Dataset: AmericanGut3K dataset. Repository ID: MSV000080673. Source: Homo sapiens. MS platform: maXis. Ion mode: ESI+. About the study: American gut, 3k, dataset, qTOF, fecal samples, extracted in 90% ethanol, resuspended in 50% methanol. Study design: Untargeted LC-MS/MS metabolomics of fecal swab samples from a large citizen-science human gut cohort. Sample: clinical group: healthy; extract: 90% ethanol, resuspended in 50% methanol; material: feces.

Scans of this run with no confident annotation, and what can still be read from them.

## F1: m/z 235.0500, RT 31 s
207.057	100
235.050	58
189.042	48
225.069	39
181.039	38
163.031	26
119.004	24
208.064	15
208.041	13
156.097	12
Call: Reads as metal adduct ion. (p = 0.86)

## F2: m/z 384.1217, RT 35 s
323.107	100	C15H19N2O4S+ loss of CH3NO2
367.097	48	C16H19N2O6S+ loss of NH3
160.045	42
189.071	37
277.099	13	C14H17N2O2S+
321.091	13	C15H17N2O4S+ loss of CH5NO2
191.083	10
232.074	10	C8H14N3O3S+
107.049	9	C7H7O+
324.110	9
Call: Tentative composition C16H22N3O6S+. (p = 0.71)

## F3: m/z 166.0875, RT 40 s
120.081	100	C8H10N+ loss of CH2O2
166.086	36	C9H12NO2+ (precursor)
84.961	12
121.083	5
149.059	3
107.056	3
102.971	3
143.996	2
132.058	2
Call: Ion formula C9H12NO2+; adduct and structure open. (p = 0.90).
Candidates, with the chance of each: Cinnamic acid, O=C(O)C=Cc1ccccc1 as [M+NH4]+: 23%; Phenylalanine, NC(Cc1ccccc1)C(=O)O as [M+H]+: 4%; none of these: 73%

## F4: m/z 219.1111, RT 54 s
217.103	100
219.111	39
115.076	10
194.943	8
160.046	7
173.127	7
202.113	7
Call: Tentative composition C12H15N2O2+. A better scan would help confirm this.

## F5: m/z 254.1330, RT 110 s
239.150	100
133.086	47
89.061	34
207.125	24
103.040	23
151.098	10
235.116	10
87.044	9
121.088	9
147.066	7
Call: Small ions: 87.044 C4H7O2+. No confident formula. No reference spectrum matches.

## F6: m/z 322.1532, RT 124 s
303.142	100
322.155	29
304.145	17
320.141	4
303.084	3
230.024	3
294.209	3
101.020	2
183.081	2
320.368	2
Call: Tentative composition C19H20N3O2+. A better scan would help confirm this.

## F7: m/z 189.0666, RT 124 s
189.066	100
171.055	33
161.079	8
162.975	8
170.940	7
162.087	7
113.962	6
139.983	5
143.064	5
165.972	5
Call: Mass differences fit H2O to 171.055. Tentative formulas, best first: C10H9N2O2+ 0.51. The first would be C10H8N2O2 as [M+H]+. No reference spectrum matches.

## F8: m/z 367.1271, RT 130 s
321.123	100	C19H17N2O3+ loss of CH2O2
277.097	18	C17H13N2O2+ loss of C3H6O3
322.125	11
207.053	11	C10H9NO4+•
233.073	8
189.044	8
160.043	7
251.076	5
321.074	5	C19H13O5+ loss of CH6N2
145.018	3
Call: C20H19N2O5+; most likely C20H18N2O5 as [M+H]+. No structure assigned. A better scan would help confirm this. (p = 0.74)

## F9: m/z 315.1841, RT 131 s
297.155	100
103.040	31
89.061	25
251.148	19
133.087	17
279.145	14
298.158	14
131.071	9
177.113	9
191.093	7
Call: Likely magnesium adduct ion: MgC15H31O3S+. (p = 0.50)

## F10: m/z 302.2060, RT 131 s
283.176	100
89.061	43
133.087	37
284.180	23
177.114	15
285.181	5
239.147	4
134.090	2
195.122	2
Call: Likely magnesium adduct ion: MgC16H31O2Na+. (p = 0.53)

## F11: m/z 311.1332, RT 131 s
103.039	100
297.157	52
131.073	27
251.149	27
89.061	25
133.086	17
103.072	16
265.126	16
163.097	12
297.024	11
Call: Tentative composition C12H23O9+.

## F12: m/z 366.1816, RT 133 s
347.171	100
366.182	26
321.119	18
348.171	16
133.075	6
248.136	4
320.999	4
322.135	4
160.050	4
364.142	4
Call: Mass differences fit H2O to 348.171. No confident formula. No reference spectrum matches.

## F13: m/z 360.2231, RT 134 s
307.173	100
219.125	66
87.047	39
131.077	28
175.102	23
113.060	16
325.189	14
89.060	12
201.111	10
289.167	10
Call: Small ions: 113.060 C6H9O2+, 89.060 C4H9O2+. No confident formula. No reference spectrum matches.

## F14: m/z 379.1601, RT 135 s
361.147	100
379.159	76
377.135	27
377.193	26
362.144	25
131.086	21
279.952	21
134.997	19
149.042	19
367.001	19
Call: Tentative composition C17H23N4O6+. A better scan would help confirm this.

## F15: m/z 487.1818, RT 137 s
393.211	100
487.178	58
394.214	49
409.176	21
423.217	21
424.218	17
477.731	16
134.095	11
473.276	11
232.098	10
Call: Tentative composition C22H31O12+. This ion alone may not settle the call. Some main peaks are unassigned, so the spectrum may be mixed.

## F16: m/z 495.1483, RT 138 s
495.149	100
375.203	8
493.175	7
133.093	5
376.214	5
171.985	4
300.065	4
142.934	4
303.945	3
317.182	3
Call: Tentative composition C19H28KN4O9+. This ion alone may not settle the call.

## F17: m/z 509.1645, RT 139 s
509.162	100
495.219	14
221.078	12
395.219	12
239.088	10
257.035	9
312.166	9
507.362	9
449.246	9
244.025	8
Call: Tentative composition C22H30NaO12+. A better scan would help confirm this.

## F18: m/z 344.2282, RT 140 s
327.202	100	C14H31O8+ loss of NH3
133.087	34
89.061	33
177.113	16
328.205	16
344.229	7	C14H34NO8+ (precursor)
221.139	4
283.175	3
239.152	3
329.210	2
Call: Likely heptaethylene glycol, OCCOCCOCCOCCOCCOCCOCCO (C14H30O8, [M+NH4]+). A better scan would help confirm this. (p = 0.89).
Candidates for C14H30O8 [M+NH4]+, with the chance of each: heptaethylene glycol, OCCOCCOCCOCCOCCOCCOCCO: 89%; none of these: 11%

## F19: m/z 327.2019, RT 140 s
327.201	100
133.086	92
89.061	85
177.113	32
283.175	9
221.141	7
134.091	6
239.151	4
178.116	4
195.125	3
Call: Ion formula C14H31O8+; adduct and structure open. A better scan would help confirm this.

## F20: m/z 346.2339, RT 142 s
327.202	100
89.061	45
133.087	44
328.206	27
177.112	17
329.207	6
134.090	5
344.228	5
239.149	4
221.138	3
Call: Tentatively heptaethylene glycol, OCCOCCOCCOCCOCCOCCOCCO (C14H30O8, [M+NH4]+). The selected precursor is its M+2 isotope peak. (p = 0.57)

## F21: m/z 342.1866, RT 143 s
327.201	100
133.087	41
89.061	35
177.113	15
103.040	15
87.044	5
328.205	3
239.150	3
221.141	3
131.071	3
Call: Likely magnesium adduct ion: MgC18H28N3S+. (p = 0.64)

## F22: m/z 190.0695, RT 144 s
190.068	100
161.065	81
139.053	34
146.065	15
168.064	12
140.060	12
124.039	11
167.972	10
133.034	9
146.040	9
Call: No confident formula. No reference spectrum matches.

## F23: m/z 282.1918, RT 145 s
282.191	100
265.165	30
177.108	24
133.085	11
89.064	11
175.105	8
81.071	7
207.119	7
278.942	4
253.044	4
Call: Tentative composition C12H28NO6+. A better scan would help confirm this.

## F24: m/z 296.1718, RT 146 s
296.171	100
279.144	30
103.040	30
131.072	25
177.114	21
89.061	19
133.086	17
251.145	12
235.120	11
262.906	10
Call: Tentative composition C12H26NO7+. A better scan would help confirm this.

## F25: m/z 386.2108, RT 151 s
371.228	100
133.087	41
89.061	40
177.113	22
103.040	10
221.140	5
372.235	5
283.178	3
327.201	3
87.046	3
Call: Likely magnesium adduct ion: MgC13H34N2O9+. (p = 0.74)

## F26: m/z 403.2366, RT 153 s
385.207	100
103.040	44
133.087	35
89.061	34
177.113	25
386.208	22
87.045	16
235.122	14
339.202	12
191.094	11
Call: Likely magnesium adduct ion: MgC14H36N4O6Na+. (p = 0.73)

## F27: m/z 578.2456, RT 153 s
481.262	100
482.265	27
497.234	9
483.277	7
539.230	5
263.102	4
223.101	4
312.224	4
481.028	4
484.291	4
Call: Tentative formulas, best first: C30H41KN3O4S+ 0.56. The first would be C30H41N3O4S as [M+K]+. If C30H41KN3O4S+: fragments: 539.230 C28H40KN2O4S+, 483.277 C30H40KN2O+, 481.262 C30H38KN2O+. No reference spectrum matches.

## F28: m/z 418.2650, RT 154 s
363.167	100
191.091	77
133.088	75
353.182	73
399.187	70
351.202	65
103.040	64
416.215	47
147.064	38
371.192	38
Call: No confident formula. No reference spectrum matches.

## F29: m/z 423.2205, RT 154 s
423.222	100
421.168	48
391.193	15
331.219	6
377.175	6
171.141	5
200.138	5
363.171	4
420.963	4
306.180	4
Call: Tentative composition C26H32ClN2O+. A better scan would help confirm this.

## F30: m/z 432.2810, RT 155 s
415.255	100	C18H39O10+ loss of NH3
432.280	38	C18H42NO10+ (precursor)
133.087	30
89.061	27
416.259	21
177.113	14
221.140	5
417.260	4
371.227	4
327.203	3
Call: Tentatively Nonaethylene glycol, OCCOCCOCCOCCOCCOCCOCCOCCOCCO (C18H38O10, [M+NH4]+). This ion alone may not settle the call. (p = 0.56)
